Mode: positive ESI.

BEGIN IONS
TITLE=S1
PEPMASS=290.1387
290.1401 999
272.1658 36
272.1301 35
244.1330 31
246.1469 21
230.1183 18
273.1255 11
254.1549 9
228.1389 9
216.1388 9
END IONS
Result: Ion formula probably C16H20NO4+. RT = 39 s

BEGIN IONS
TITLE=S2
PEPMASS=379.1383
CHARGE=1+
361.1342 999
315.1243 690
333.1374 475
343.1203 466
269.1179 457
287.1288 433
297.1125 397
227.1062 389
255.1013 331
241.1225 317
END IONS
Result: Precursor loses CH2O2 + H2O to 315.1243. RT = 224 s

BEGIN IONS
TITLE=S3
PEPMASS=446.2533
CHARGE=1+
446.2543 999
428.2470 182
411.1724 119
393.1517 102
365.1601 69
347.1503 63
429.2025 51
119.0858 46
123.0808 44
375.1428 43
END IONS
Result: By mass alone: 123.0808 C8H11O+, 119.0858 C9H11+. RT = 357 s

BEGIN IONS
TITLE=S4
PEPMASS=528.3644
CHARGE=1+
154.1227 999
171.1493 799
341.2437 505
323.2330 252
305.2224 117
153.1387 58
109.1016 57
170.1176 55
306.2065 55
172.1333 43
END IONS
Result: By mass alone: 171.1493 C9H19N2O+, 170.1176 C9H16NO2+, 154.1227 C9H16NO+, 153.1387 C9H17N2+, 109.1016 C8H13+. Formula candidates: C27H50N3O7+ 0.34. RT = 402 s

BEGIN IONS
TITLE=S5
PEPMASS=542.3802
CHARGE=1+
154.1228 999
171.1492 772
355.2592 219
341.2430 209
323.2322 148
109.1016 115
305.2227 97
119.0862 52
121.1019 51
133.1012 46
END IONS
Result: Ion formula probably C28H52N3O7+. RT = 462 s.
Peak formulas, by exact mass: 109.1016 C8H13+; 119.0862 C9H11+; 121.1019 C9H13+; 133.1012 C10H13+; 154.1228 C9H16NO+; 171.1492 C9H19N2O+; 305.2227 C18H29N2O2+; 355.2592 C19H35N2O4+

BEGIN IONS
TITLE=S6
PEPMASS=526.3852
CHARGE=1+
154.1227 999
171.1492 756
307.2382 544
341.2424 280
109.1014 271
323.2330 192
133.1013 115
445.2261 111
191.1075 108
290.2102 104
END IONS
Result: Ion formula probably C28H52N3O6+. RT = 469 s.
Peak formulas, by exact mass: 109.1014 C8H13+; 133.1013 C10H13+; 154.1227 C9H16NO+; 171.1492 C9H19N2O+; 191.1075 C12H15O2+; 307.2382 C18H31N2O2+; 323.2330 C18H31N2O3+

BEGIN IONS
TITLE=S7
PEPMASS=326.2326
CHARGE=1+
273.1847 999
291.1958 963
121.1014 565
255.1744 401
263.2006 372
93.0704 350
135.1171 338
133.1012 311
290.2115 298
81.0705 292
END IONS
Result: Ion formula C18H32NO4+; adduct and structure open. RT = 482 s.
Peak formulas, by exact mass: 81.0705 C6H9+; 93.0704 C7H9+; 121.1014 C9H13+; 133.1012 C10H13+; 135.1171 C10H15+; 255.1744 C18H23O+ (H9NO3 lost); 263.2006 C17H27O2+ (CH5NO2 lost); 290.2115 C18H28NO2+ (2 H2O lost); 291.1958 C18H27O3+ (H2O + NH3 lost)

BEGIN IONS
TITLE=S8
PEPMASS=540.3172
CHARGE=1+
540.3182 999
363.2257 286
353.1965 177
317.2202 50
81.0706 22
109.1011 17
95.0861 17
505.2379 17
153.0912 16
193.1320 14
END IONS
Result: By mass alone: 109.1011 C8H13+, 95.0861 C7H11+, 81.0706 C6H9+. Formula candidates: C28H46NO9+ 0.49. RT = 500 s

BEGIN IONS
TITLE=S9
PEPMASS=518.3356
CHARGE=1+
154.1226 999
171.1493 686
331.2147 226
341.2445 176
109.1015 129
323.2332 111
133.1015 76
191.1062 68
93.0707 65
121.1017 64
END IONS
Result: By mass alone: 171.1493 C9H19N2O+, 133.1015 C10H13+, 121.1017 C9H13+, 109.1015 C8H13+. RT = 502 s

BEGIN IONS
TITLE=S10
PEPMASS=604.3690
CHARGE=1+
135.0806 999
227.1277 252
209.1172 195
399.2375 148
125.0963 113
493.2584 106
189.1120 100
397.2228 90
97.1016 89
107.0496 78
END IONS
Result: Ion formula probably C30H54NO11+. RT = 595 s.
Peak formulas, by exact mass: 97.1016 C7H13+; 107.0496 C7H7O+; 125.0963 C8H13O+; 135.0806 C9H11O+; 189.1120 C9H17O4+; 209.1172 C12H17O3+; 227.1277 C12H19O4+; 397.2228 C21H33O7+

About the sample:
Source given for the study: environmental samples
Acquired on: Q Exactive
Preparation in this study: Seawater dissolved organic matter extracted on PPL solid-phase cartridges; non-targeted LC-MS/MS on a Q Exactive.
Extract: PPL solid-phase extraction
Setting: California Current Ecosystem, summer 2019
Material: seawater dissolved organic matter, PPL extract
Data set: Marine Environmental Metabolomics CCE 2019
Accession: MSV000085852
